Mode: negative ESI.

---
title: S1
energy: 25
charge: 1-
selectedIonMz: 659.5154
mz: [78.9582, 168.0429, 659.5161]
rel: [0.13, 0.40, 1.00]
ion: [null, "C4H11NO4P-", "C36H72N2O6P- (precursor)"]
ID: Ion C36H72N2O6P-, likely [M-H]- of C36H73N2O6P; structure open. Likely class: Sphingolipids. Elutes at 7.8 min.

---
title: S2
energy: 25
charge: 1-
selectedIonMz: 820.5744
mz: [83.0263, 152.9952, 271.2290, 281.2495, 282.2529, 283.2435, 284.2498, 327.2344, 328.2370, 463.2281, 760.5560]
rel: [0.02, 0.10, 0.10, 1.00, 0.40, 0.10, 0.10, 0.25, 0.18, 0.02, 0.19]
ion: [null, null, "C16H31O3-", "C18H33O2-", null, "C21H31-", null, "C22H31O2-", null, null, null]
ID: A weak lead: PC 34:1;O, C42H82NO9P, [M+HCOO]-. The spectrum may be mixed. Elutes at 7.9 min.

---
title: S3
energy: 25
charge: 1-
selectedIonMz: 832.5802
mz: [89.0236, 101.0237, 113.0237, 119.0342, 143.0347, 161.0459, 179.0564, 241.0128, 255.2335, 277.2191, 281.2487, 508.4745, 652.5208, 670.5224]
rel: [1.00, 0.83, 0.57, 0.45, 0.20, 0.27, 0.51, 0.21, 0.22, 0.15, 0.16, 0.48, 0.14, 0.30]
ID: Tentative composition C44H82NO13-. Elutes at 7.9 min.

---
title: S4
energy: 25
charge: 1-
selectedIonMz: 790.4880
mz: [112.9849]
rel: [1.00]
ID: Composition C38H74NNaO12P-; not identified further. This ion alone may not settle the call. Elutes at 7.9 min.

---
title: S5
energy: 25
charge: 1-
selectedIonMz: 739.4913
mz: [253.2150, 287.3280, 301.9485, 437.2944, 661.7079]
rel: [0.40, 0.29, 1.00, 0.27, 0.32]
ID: Tentative composition C38H74ClNO8P-. What was isolated is the M+1 isotope of that ion. Elutes at 7.9 min.

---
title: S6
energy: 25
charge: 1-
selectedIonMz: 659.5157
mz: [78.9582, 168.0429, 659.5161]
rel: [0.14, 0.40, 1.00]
ion: [null, "C4H11NO4P-", "C36H72N2O6P- (precursor)"]
ID: Ion C36H72N2O6P-, likely [M-H]- of C36H73N2O6P; structure open. Likely class: Sphingolipids. Elutes at 7.9 min.

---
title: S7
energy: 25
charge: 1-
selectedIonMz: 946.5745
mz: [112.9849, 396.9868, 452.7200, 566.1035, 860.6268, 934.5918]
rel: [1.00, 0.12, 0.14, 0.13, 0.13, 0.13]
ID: Tentative composition C46H83F3NO15-. This ion alone may not settle the call. Elutes at 7.9 min.

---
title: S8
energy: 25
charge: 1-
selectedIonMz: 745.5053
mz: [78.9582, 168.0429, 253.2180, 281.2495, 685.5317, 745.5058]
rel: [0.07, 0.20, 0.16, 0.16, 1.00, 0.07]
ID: Composition C40H74O10P-; not identified further. This scan alone may not settle the call. The spectrum may be mixed. Elutes at 8.0 min.

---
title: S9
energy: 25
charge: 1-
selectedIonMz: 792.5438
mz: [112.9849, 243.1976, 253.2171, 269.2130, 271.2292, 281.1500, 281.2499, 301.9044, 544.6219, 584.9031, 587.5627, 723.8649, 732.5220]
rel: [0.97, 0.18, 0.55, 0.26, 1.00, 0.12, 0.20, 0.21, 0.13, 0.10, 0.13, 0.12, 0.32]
ion: [null, "C14H27O3-", "C16H29O2-", "C16H29O3-", "C16H31O3-", null, "C18H33O2-", null, null, null, "C36H75O5-", null, "C39H75NO9P-"]
ID: Ion C41H79NO11P-, likely [M+HCOO]- of C40H78NO9P; structure open. Likely class: Glycerophospholipids. The spectrum may be mixed. Elutes at 8.0 min.

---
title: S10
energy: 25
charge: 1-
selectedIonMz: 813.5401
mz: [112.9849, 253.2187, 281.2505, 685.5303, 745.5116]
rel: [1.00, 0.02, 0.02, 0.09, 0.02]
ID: Composition C41H79N2NaO10P-; not identified further. This ion alone may not settle the call. Elutes at 8.0 min.

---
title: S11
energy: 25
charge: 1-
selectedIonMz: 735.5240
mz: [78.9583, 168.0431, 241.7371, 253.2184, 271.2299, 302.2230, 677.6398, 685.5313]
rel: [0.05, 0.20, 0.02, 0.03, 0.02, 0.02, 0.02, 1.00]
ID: Tentative composition C39H77ClN2O6P-. Elutes at 8.0 min.

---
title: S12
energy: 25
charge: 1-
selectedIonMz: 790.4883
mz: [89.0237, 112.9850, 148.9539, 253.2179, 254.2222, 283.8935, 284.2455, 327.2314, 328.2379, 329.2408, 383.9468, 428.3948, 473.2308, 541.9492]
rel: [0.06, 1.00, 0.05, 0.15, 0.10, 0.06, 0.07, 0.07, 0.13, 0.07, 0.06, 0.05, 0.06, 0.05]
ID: Composition C38H74NNaO12P-; not identified further. This ion alone may not settle the call. Elutes at 8.0 min.

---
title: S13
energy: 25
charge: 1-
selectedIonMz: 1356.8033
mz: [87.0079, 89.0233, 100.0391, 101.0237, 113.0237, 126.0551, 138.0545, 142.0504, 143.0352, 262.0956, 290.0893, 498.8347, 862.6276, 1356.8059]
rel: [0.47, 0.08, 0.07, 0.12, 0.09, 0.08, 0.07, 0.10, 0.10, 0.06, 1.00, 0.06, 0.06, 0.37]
ion: [null, null, null, null, null, null, null, null, "C6H7O4-", null, "C11H16NO8-", null, "C46H88NO13-", "C65H118N3O26- (precursor)"]
ID: Tentative composition C65H118N3O26-. Elutes at 8.0 min.

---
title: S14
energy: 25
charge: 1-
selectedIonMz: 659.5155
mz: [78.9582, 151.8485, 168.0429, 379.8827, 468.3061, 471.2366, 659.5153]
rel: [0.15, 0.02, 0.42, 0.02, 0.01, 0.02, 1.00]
ion: [null, null, "C4H11NO4P-", null, null, null, "C36H72N2O6P- (precursor)"]
ID: Ion C36H72N2O6P-, likely [M-H]- of C36H73N2O6P; structure open. Elutes at 8.0 min.
Candidates for C36H73N2O6P [M-H]-, with the chance of each: CCCC(C)(C)CC(C)(C)CCC=CC(O)C(C)(COP(=O)(O)OCCN(C)C)NC(=O)CCCC(C)(C)CC(C)(C)CCC (0.11); not listed (0.89)

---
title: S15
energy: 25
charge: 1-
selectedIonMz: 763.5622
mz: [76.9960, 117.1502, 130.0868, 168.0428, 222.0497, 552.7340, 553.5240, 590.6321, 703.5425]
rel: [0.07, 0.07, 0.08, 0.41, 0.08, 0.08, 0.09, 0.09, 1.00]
ion: [null, null, "C6H12NO2-", "C4H11NO4P-", null, null, null, null, "C38H76N2O7P-"]
ID: Ion C40H80N2O9P-, likely [M+HCOO]- of C39H79N2O7P; structure open. This scan alone may not settle the call. Elutes at 8.1 min.

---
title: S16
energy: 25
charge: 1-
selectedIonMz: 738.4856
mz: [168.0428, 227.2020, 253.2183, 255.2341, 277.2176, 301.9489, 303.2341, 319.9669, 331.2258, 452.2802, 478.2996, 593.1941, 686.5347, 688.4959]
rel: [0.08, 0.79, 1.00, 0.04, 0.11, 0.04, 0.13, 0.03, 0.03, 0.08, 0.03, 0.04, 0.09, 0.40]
ion: [null, "C14H27O2-", "C16H29O2-", null, "C18H29O2-", null, "C20H31O2-", null, null, null, null, null, null, null]
ID: Ion C38H74ClNO8P-, likely [M+Cl]- of C38H74NO8P; structure open. Likely class: Glycerophospholipids. Elutes at 8.1 min.

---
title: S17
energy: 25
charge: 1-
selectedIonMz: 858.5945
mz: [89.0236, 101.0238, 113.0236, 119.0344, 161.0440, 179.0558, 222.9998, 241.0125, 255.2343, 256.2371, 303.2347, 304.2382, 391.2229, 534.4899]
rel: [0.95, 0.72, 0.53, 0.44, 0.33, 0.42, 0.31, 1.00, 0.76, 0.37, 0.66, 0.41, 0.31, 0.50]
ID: Tentative composition C46H84NO13-. The spectrum may be mixed. Elutes at 8.1 min.

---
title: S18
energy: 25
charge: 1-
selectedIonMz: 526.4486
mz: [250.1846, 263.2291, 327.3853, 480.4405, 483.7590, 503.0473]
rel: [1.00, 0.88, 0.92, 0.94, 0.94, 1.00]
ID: Composition C31H60NO5-; not identified further. This scan alone may not settle the call. Much of the strong signal is not assigned to this ion. Elutes at 8.1 min.

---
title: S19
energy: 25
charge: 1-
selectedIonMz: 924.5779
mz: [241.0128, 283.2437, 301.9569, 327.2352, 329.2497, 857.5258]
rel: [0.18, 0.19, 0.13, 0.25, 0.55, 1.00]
ion: ["C6H10O8P-", "C21H31-", null, null, "C22H33O2-", "C48H76NO10P-•"]
ID: A weak lead: PC 44:11, C52H82NO8P, [M+HCOO]-. Elutes at 8.1 min.

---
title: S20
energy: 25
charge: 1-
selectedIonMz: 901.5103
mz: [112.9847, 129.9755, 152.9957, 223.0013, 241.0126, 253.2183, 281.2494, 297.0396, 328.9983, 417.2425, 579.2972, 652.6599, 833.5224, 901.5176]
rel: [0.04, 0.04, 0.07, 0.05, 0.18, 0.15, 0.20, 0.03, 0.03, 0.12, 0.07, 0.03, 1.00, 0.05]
ion: [null, null, null, null, null, "C16H29O2-", "C18H33O2-", null, null, null, "C27H48O11P-", null, "C43H78O13P-", "C44H79NaO15P- (precursor)"]
ID: Tentative composition C44H79NaO15P-. This ion alone may not settle the call. Elutes at 8.2 min.

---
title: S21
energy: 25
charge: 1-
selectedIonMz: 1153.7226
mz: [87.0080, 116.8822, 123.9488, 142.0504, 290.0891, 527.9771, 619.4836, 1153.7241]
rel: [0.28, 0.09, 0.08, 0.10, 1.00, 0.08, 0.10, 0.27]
ion: [null, null, null, "C6H8NO3-", "C11H16NO8-", null, null, "C57H105N2O21- (precursor)"]
ID: Tentatively GM3 d20:0/14:0, CCCCCCCCCCCCCCCCCC(O)C(COC1OC(CO)C(OC2OC(CO)C(O)C(OC3(C(=O)O)CC(O)C(NC(C)=O)C(C(O)C(O)CO)O3)C2O)C(O)C1O)NC(=O)CCCCCCCCCCCCC or a related isomer (C57H106N2O21, [M-H]-). Elutes at 8.2 min.
Candidates for C57H106N2O21 [M-H]-, with the chance of each: GM3 d18:0/16:0, CCCCCCCCCCCCCCCC(=O)NC(COC1OC(CO)C(OC2OC(CO)C(O)C(OC3(C(=O)O)CC(O)C(NC(C)=O)C(C(O)C(O)CO)O3)C2O)C(O)C1O)C(O)CCCCCCCCCCCCCCC (0.26); GM3 d20:0/14:0, CCCCCCCCCCCCCCCCCC(O)C(COC1OC(CO)C(OC2OC(CO)C(O)C(OC3(C(=O)O)CC(O)C(NC(C)=O)C(C(O)C(O)CO)O3)C2O)C(O)C1O)NC(=O)CCCCCCCCCCCCC (0.16); CCCCCCCCCCCCCCCCCCC(=O)NC(COC1OC(CO)C(OC2OC(CO)C(O)C(OC3(C(=O)O)CC(O)C(NC(C)=O)C(C(O)C(O)CO)O3)C2O)C(O)C1O)C(O)CCCCCCCCCCCC (0.05); not listed (0.53)

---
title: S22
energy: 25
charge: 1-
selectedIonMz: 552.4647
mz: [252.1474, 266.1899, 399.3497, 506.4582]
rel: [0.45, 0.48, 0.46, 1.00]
ion: [null, "C16H26O3-•", "C24H47O4-", "C32H60NO3-"]
ID: Tentative composition C33H62NO5-. Elutes at 8.3 min.

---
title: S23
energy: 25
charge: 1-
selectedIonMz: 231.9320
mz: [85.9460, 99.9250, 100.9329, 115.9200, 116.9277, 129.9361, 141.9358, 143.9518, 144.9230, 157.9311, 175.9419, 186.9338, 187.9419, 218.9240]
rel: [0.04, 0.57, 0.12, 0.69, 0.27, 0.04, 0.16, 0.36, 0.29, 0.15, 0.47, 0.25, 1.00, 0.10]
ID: Likely inorganic or metal-containing ion. Elutes at 8.3 min.

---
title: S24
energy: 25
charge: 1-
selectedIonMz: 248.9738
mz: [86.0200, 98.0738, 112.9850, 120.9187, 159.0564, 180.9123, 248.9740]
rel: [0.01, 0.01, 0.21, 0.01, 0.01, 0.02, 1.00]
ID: Likely inorganic or metal-containing ion. Elutes at 8.5 min.

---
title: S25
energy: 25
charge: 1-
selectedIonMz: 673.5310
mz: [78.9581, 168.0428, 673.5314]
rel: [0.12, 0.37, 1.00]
ion: [null, "C4H11NO4P-", "C37H74N2O6P- (precursor)"]
ID: Ion C37H74N2O6P-, likely [M-H]- of C37H75N2O6P; structure open. Elutes at 8.5 min.

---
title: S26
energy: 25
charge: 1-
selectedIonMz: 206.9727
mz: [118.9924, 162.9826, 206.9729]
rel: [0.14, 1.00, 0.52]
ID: Likely inorganic or metal-containing ion. This scan alone may not settle the call. Elutes at 8.5 min.

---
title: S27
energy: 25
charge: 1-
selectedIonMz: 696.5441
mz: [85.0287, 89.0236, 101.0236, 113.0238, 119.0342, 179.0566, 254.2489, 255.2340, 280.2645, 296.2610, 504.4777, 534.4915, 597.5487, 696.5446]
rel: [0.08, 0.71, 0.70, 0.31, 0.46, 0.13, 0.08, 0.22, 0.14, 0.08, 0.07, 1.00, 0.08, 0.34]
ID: [M-H]- of HexCer 34:2;O2, C40H75NO8. Elutes at 8.5 min.

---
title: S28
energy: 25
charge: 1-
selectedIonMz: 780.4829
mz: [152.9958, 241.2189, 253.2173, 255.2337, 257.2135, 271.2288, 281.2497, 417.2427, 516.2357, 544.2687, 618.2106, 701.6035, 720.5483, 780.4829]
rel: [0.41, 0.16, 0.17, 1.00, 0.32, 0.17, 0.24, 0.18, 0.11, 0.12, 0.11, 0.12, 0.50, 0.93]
ion: [null, "C15H29O2-", "C16H29O2-", "C16H31O2-", "C15H29O3-", "C16H31O3-", "C18H33O2-", null, "C22H40NNaO9P-", null, null, null, null, "C40H72NNaO10P- (precursor)"]
ID: Probably PS 34:2, C40H74NO10P, as [M+Na-2H]-. This ion alone may not settle the call. Elutes at 8.5 min.

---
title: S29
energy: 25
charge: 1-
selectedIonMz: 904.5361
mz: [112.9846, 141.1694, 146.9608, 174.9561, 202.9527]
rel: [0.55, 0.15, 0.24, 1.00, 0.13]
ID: Tentative composition C47H80NNaO12P-. This ion alone may not settle the call. The spectrum may be mixed. Elutes at 8.6 min.

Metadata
Organism: Homo sapiens
MS platform: ABI Sciex 6600 TripleTOF
Strain: PLC/PRF/5 (PLC) hepatocellular carcinoma cell line
Genotype: circLARP2 knockout
Material: Cultured cells
This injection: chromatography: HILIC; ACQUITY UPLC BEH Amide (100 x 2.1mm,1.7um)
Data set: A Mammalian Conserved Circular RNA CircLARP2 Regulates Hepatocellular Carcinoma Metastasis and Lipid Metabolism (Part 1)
